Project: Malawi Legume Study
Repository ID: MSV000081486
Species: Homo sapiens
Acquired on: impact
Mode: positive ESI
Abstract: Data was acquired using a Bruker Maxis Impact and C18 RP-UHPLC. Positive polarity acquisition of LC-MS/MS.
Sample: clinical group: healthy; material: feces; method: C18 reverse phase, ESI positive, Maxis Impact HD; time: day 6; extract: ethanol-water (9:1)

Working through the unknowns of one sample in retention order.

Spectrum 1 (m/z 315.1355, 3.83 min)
1) 115.990: 7
2) 146.984: 7
3) 148.858: 7
4) 149.059: 100 (C9H9O2+ loss of C8H10N2O2)
5) 150.064: 23
6) 199.124: 7 (C13H15N2+ loss of C4H4O4)
7) 201.170: 7
8) 204.942: 6
9) 213.101: 6 (C13H13N2O+ loss of C4H6O3)
10) 213.978: 7
11) 218.897: 6
12) 225.104: 6 (C14H13N2O+ loss of C3H6O3)
13) 226.100: 9
14) 227.115: 11
15) 245.098: 8
16) 254.993: 7
17) 255.059: 6
18) 256.115: 6
19) 269.132: 6
20) 277.212: 13
21) 282.028: 12
22) 297.031: 9
23) 297.123: 8 (C17H17N2O3+ loss of H2O)
24) 298.285: 7
25) 299.135: 20
26) 302.043: 8
27) 304.944: 8
28) 315.134: 8 (C17H19N2O4+ (precursor))
Annotation?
Best ion formula, uncertain: C17H19N2O4+.

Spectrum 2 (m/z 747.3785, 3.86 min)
1) 141.020: 6
2) 147.119: 5
3) 195.141: 4
4) 213.172: 5
5) 225.166: 6 (C17H21+)
6) 246.155: 10
7) 249.036: 5
8) 335.190: 5
9) 337.264: 5
10) 355.263: 89 (C24H35O2+)
11) 356.265: 25
12) 357.272: 5
13) 367.658: 7
14) 372.991: 6 (C9H9O16+)
15) 373.274: 100 (C24H37O3+)
16) 374.278: 37
17) 385.135: 6 (C14H25O12+)
18) 391.290: 20
19) 463.066: 5
20) 524.583: 5
21) 571.353: 5
22) 585.329: 7 (C30H49O11+ loss of C6H10O5)
23) 598.545: 6
24) 642.447: 5
25) 691.885: 5
26) 692.955: 5
27) 711.918: 5
28) 742.173: 5
What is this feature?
Best ion formula, uncertain: C36H59O16+. This scan alone may not settle the call.

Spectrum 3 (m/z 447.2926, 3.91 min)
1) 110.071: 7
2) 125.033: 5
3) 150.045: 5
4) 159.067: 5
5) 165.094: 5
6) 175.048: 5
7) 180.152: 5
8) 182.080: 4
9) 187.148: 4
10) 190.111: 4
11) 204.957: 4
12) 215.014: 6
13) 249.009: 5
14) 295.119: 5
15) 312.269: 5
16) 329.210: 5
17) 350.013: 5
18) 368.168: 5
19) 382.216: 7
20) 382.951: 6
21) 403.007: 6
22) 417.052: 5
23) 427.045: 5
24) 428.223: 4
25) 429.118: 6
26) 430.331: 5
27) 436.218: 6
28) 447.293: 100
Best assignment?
Best ion formula, uncertain: C21H44NaO8+. Another ion of the same compound would help confirm this.

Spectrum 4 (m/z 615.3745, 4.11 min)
1) 113.095: 8
2) 129.089: 11
3) 135.121: 10
4) 157.103: 11
5) 215.181: 13 (C16H23+)
6) 241.189: 12
7) 252.959: 8
8) 255.206: 8
9) 305.339: 8
10) 368.297: 15
11) 385.313: 100 (C26H41O2+)
12) 386.321: 28
13) 401.307: 8 (C26H41O3+)
14) 403.324: 62 (C26H43O3+)
15) 404.311: 28
16) 405.331: 10
17) 421.338: 18
18) 439.313: 10
19) 469.341: 9
20) 518.138: 9
21) 521.680: 9
22) 561.335: 22
23) 571.255: 9
24) 572.268: 9
25) 579.349: 12 (C32H51O9+ loss of 2 H2O)
26) 583.189: 10
27) 606.620: 10
28) 612.632: 10
What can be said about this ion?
Best ion formula, uncertain: C32H55O11+. Likely class: Steroids and steroid derivatives.

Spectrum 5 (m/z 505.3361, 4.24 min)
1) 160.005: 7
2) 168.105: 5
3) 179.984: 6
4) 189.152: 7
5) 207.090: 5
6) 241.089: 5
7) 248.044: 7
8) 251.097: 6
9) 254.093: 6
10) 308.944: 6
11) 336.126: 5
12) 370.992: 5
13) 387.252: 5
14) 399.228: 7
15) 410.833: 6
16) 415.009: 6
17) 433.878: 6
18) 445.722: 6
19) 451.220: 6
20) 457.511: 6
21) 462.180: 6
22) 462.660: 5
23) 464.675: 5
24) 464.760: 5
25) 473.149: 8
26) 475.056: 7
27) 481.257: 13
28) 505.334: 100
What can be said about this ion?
Best ion formula, uncertain: C24H50NaO9+. Another ion of the same compound would help confirm this.

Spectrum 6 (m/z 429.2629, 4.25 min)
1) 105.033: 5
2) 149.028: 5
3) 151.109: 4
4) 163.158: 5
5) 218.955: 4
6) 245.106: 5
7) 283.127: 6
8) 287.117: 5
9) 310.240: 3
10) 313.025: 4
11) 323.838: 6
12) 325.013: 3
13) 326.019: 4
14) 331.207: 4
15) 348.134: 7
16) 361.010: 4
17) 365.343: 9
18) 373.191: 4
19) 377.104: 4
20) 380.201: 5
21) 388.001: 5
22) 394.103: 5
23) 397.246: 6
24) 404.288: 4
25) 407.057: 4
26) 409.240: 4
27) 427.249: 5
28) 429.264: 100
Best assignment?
Best ion formula, uncertain: C24H38NaO5+. This scan alone may not settle the call.

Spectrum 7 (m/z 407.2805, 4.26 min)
1) 101.060: 5 (C5H9O2+)
2) 133.105: 5
3) 145.102: 12 (C11H13+)
4) 147.118: 4
5) 159.121: 5
6) 171.126: 5
7) 173.131: 5
8) 198.137: 5
9) 199.147: 6 (C15H19+)
10) 209.121: 6
11) 211.153: 6
12) 213.166: 8
13) 231.176: 10
14) 243.140: 18
15) 244.137: 5
16) 245.154: 8 (C16H21O2+ loss of C8H18O3)
17) 271.171: 7
18) 285.184: 4
19) 307.244: 21 (C23H31+ loss of CH8O5)
20) 335.238: 16 (C24H31O+ loss of H8O4)
21) 339.222: 4
22) 353.247: 100 (C24H33O2+ loss of 3 H2O)
23) 354.252: 25
24) 371.260: 52 (C24H35O3+ loss of 2 H2O)
25) 372.263: 16
26) 389.270: 84 (C24H37O4+ loss of H2O)
27) 390.273: 17
28) 407.278: 17 (C24H39O5+ (precursor))
Identity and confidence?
[M+H]+ of C24H38O5; best candidate, uncertain: 3-alpha-7-beta-12-keto, CC(CCC(=O)O)C1CCC2C3C(O)CC4CC(O)CCC4(C)C3CC(=O)C12C. Likely class: Steroids and steroid derivatives.
Ranked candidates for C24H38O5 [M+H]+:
- 3-alpha-7-beta-12-keto, CC(CCC(=O)O)C1CCC2C3C(O)CC4CC(O)CCC4(C)C3CC(=O)C12C: 0.56
- 3alpha,12beta-Dihydroxy-11-oxo-5beta-cholan-24-oic Acid, CC(CCC(=O)O)C1CCC2C3CCC4CC(O)CCC4(C)C3C(=O)C(O)C12C: 0.05
- CC(CCC(=O)O)C1CC(=O)C2C3CCC4CC(O)CCC4(C)C3CC(O)C12C: 0.04
- none of these: 0.35

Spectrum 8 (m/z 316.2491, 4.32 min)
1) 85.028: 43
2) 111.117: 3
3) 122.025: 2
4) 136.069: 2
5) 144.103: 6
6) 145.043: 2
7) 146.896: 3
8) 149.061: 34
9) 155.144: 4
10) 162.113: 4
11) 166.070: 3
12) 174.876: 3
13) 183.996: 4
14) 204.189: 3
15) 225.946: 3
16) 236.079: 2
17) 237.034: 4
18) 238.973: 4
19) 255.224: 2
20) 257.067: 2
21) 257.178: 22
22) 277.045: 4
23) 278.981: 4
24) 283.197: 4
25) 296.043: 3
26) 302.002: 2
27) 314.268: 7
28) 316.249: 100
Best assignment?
Ion formula C17H34NO4+; adduct and structure open.

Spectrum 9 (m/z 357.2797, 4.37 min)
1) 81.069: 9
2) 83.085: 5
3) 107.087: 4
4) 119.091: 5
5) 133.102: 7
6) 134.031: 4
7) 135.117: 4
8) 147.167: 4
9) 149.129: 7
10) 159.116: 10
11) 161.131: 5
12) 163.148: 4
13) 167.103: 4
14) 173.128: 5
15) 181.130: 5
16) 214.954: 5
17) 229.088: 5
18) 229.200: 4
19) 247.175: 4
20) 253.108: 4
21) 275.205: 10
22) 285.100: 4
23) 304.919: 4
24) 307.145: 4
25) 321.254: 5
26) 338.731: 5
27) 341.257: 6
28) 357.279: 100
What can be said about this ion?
Best ion formula, uncertain: C24H37O2+.

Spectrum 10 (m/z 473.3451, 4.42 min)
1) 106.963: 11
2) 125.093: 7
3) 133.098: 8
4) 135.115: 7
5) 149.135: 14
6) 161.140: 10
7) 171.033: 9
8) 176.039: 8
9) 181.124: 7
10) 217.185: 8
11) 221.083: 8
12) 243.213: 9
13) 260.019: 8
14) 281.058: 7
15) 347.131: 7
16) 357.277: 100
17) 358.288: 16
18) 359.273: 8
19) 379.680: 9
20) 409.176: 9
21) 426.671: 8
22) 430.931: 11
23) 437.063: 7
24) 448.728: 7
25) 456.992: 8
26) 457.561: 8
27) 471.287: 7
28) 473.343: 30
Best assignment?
By mass alone: 161.140 C6H17N4O+. No formula scored well. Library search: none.

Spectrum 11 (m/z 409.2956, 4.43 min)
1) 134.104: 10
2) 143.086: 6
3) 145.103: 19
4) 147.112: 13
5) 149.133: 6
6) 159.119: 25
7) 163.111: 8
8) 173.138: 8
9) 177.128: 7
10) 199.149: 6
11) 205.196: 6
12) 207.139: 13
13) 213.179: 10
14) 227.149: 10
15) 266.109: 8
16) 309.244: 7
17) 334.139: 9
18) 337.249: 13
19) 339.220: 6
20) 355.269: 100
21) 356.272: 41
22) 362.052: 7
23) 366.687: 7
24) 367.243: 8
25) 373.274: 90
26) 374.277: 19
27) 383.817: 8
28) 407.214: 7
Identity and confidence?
Ion C24H41O5+, likely [M+H]+ of C24H40O5; structure open.

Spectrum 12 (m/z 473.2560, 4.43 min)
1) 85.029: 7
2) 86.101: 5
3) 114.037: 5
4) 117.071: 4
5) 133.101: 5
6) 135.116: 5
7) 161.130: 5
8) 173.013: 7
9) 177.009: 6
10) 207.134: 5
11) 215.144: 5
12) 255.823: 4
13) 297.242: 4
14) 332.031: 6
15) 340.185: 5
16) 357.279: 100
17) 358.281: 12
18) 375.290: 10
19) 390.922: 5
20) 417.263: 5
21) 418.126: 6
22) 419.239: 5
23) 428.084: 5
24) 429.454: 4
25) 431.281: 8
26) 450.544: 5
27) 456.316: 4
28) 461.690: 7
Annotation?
Best ion formula, uncertain: C24H41O7S+. This scan alone may not settle the call.

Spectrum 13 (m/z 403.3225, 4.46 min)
1) 109.098: 11
2) 113.097: 8 (C7H13O+)
3) 140.033: 11
4) 149.132: 12 (C11H17+)
5) 173.132: 12 (C13H17+)
6) 187.149: 10 (C14H19+)
7) 197.132: 9 (C15H17+)
8) 229.198: 9
9) 231.189: 10
10) 239.180: 19
11) 243.214: 9
12) 249.950: 9
13) 253.192: 16
14) 284.139: 9
15) 303.232: 10 (C20H31O2+ loss of C6H12O)
16) 320.180: 10
17) 337.199: 19
18) 344.118: 9
19) 349.288: 12 (C26H37+ loss of 3 H2O)
20) 362.196: 10
21) 367.290: 10
22) 375.415: 13
23) 383.347: 9
24) 385.312: 100 (C26H41O2+ loss of H2O)
25) 386.328: 19
26) 392.064: 9
27) 401.333: 13
28) 403.322: 41 (C26H43O3+ (precursor))
Which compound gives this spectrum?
Best ion formula, uncertain: C26H43O3+.

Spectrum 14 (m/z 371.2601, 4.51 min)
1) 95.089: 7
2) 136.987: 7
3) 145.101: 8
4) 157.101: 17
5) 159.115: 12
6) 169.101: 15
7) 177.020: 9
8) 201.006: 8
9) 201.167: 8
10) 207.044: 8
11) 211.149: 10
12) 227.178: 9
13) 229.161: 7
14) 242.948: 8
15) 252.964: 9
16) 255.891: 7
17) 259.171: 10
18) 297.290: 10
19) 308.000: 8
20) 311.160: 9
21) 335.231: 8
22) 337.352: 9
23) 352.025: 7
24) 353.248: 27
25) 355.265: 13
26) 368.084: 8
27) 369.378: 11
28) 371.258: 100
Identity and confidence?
Best ion formula, uncertain: C24H35O3+.

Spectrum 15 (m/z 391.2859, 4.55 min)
1) 95.083: 4
2) 135.115: 6
3) 145.103: 4
4) 157.100: 8
5) 159.119: 5
6) 164.154: 4
7) 171.086: 4
8) 175.118: 4
9) 175.150: 7 (C13H19+)
10) 190.178: 5
11) 199.152: 4
12) 213.166: 5
13) 215.184: 5
14) 225.169: 4
15) 233.154: 8 (C15H21O2+ loss of C9H18O2)
16) 233.293: 5
17) 241.198: 4
18) 295.214: 4
19) 306.123: 4
20) 309.255: 10
21) 326.180: 4
22) 337.251: 6 (C24H33O+ loss of 3 H2O)
23) 355.200: 4
24) 355.266: 100 (C24H35O2+ loss of 2 H2O)
25) 356.265: 35
26) 373.274: 31 (C24H37O3+ loss of H2O)
27) 374.280: 8
28) 391.285: 8 (C24H39O4+ (precursor))
Identity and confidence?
Ion C24H39O4+, likely [M+H]+ of C24H38O4; structure open. This scan alone may not settle the call.

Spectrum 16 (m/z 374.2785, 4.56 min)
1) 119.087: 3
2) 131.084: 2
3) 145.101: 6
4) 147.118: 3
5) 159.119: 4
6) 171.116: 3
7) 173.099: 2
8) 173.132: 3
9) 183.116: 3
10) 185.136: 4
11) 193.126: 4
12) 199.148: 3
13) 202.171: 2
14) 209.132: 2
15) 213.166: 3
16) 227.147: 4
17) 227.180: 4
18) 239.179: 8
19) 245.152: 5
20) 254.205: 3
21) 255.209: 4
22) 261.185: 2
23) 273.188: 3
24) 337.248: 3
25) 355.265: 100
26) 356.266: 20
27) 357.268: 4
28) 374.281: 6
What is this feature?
By mass alone: 145.101 C11H13+. Candidate ion formulas, none certain: C22H36N3O2+, score 0.26. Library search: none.

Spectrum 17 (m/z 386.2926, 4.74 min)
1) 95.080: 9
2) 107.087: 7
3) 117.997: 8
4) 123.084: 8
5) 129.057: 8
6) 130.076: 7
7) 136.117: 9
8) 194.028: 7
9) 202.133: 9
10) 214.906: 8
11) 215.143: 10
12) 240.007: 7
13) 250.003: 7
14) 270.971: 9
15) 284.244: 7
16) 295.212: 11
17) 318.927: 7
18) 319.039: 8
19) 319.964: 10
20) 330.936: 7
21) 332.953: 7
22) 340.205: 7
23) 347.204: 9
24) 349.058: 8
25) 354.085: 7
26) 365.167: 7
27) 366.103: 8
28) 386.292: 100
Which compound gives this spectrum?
Best ion formula, uncertain: C21H40NO5+. This scan alone may not settle the call.

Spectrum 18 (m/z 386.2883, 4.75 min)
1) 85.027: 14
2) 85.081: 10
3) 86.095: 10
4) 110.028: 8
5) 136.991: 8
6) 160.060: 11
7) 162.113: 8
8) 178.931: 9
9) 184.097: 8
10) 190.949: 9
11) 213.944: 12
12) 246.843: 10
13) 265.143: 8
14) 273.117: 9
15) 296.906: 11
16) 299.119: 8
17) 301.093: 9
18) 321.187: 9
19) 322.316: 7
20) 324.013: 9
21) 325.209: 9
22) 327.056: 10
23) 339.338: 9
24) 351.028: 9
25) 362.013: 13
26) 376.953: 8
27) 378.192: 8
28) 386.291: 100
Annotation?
Best ion formula, uncertain: C21H40NO5+. This scan alone may not settle the call.

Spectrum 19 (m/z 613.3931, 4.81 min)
1) 141.023: 13
2) 149.136: 7
3) 159.028: 7 (C6H7O5+)
4) 160.126: 5
5) 177.041: 9
6) 178.042: 7
7) 179.192: 6
8) 193.025: 5
9) 201.168: 10
10) 229.197: 5 (C17H25+)
11) 241.195: 5 (C18H25+)
12) 273.224: 8
13) 365.317: 22
14) 366.328: 13
15) 383.332: 100 (C27H43O+)
16) 384.334: 26
17) 401.351: 18
18) 402.344: 8
19) 423.726: 5
20) 445.233: 5
21) 541.354: 5 (C33H49O6+ loss of H8O4)
22) 558.429: 6
23) 559.346: 6 (C29H51O10+ loss of C4H6)
24) 559.375: 7
25) 560.368: 5
26) 577.380: 16
27) 578.383: 6
28) 595.380: 5 (C33H55O9+ loss of H2O)
What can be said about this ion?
Ion C33H57O10+, likely [M+H]+ of C33H56O10; structure open. Likely class: Steroids and steroid derivatives.
Ranked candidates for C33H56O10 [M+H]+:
- cholestane-3,7,12,25-tetrol-3-glucuronide, CC(CCCC(C)(C)O)C1CCC2C3C(O)CC4CC(OC5OC(C(=O)O)C(O)C(O)C5O)CCC4(C)C3CC(O)C12C: 0.31
- none of these: 0.69
